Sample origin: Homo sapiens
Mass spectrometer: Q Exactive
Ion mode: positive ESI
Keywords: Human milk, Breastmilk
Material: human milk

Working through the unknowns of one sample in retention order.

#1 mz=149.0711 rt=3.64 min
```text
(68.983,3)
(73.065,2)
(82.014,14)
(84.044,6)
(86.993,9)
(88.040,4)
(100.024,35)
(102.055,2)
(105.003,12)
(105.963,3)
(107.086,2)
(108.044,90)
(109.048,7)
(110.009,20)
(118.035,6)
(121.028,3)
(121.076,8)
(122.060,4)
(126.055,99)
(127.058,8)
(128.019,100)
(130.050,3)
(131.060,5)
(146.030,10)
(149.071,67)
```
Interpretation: Best ion formula, uncertain: C8H9N2O+. Much of the strong signal is not assigned to this ion.

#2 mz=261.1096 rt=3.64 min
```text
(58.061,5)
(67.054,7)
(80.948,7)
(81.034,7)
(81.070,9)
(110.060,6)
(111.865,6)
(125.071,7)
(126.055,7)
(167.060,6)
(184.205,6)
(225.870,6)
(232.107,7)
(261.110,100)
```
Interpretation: Best ion formula, uncertain: C13H18NaO4+. This ion alone may not settle the call.

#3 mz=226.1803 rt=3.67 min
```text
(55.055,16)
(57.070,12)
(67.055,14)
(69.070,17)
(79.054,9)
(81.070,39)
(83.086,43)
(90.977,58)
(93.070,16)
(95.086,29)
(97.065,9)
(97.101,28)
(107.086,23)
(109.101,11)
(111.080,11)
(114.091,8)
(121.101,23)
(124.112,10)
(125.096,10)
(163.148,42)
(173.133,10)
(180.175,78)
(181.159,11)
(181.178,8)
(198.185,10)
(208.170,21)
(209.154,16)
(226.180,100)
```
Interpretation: Best ion formula, uncertain: C13H24NO2+.
Annotated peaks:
- 226.180: C13H24NO2+ precursor
- 209.154: C13H21O2+
- 208.170: C13H22NO+
- 198.185: C12H24NO+
- 181.159: C12H21O+
- 180.175: C12H22N+
- 173.133: C13H17+
- 163.148: C12H19+
- 125.096: C8H13O+
- 124.112: C8H14N+
- 121.101: C9H13+
- 114.091: C6H12NO+
- 111.080: C7H11O+
- 109.101: C8H13+
- 107.086: C8H11+
- 97.101: C7H13+
- 97.065: C6H9O+
- 95.086: C7H11+
- 93.070: C7H9+
- 83.086: C6H11+
- 81.070: C6H9+
- 79.054: C6H7+
- 69.070: C5H9+
- 67.055: C5H7+
- 57.070: C4H9+
- 55.055: C4H7+

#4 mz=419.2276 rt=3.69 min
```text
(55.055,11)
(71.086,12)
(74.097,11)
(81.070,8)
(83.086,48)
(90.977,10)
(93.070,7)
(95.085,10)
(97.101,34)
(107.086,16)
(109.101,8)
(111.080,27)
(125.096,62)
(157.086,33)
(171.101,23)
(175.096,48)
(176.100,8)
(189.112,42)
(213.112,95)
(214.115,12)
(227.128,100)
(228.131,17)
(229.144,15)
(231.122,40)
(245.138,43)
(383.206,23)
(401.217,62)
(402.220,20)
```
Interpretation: Best ion formula, uncertain: C20H35O9+.
Annotated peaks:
- 401.217: C20H33O8+
- 383.206: C20H31O7+
- 245.138: C12H21O5+
- 231.122: C11H19O5+
- 229.144: C12H21O4+
- 227.128: C12H19O4+
- 213.112: C11H17O4+
- 189.112: C9H17O4+
- 175.096: C8H15O4+
- 171.101: C9H15O3+
- 157.086: C8H13O3+
- 125.096: C8H13O+
- 111.080: C7H11O+
- 109.101: C8H13+
- 107.086: C8H11+
- 97.101: C7H13+
- 95.085: C7H11+
- 93.070: C7H9+
- 83.086: C6H11+
- 81.070: C6H9+
- 71.086: C5H11+
- 55.055: C4H7+

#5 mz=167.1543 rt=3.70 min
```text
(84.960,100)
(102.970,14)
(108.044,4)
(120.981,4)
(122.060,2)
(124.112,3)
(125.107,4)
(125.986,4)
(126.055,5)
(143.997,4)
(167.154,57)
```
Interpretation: Best ion formula, uncertain: C10H19N2+. This ion alone may not settle the call. Much of the strong signal is not assigned to this ion.

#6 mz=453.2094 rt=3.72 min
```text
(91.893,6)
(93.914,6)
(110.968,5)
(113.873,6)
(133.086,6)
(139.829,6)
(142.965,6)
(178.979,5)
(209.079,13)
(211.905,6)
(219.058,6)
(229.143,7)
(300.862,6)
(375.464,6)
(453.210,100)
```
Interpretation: Best ion formula, uncertain: C21H34NaO9+. This scan alone may not settle the call.

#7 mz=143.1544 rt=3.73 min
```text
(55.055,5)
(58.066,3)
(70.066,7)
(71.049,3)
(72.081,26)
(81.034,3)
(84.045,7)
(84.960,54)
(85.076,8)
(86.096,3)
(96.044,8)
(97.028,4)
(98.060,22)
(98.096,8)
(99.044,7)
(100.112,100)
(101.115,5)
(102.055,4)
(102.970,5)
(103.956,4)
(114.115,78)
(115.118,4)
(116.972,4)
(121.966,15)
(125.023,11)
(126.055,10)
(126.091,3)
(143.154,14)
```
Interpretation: Ion C8H19N2+, likely [M+H]+ of C8H18N2; structure open.
Annotated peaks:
- 143.154: C8H19N2+ precursor
- 100.112: C6H14N+
- 98.096: C6H12N+
- 85.076: C4H9N2+
- 72.081: C4H10N+
- 70.066: C4H8N+
- 55.055: C4H7+

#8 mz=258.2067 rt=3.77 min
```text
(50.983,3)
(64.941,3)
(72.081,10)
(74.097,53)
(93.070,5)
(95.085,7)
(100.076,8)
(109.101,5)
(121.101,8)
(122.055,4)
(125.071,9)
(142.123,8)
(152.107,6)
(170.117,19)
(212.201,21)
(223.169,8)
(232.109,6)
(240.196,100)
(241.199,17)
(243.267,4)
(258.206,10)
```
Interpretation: Tentatively 10-(diethylamino)-10-oxodecanoic acid, CCN(CC)C(=O)CCCCCCCCC(=O)O (C14H27NO3, [M+H]+). Class: Fatty Acyls.
Structure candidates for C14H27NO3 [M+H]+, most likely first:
- 10-(diethylamino)-10-oxodecanoic acid, CCN(CC)C(=O)CCCCCCCCC(=O)O, p=0.50
- CC(C)CNC(=O)CCCCCCCCC(=O)O (in silico), p=0.06
- 9-oxo-9-(pentylamino)nonanoic acid, CCCCCNC(=O)CCCCCCCC(=O)O, p=0.05
- 10-(butylamino)-10-oxodecanoic acid, CCCCNC(=O)CCCCCCCCC(=O)O, p=0.04
- none of these, p=0.35
Annotated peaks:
- 258.206: C14H28NO3+ precursor
- 240.196: C14H26NO2+
- 223.169: C14H23O2+
- 212.201: C13H26NO+
- 170.117: C9H16NO2+
- 142.123: C8H16NO+
- 121.101: C9H13+
- 109.101: C8H13+
- 100.076: C5H10NO+
- 95.085: C7H11+
- 93.070: C7H9+
- 74.097: C4H12N+
- 72.081: C4H10N+
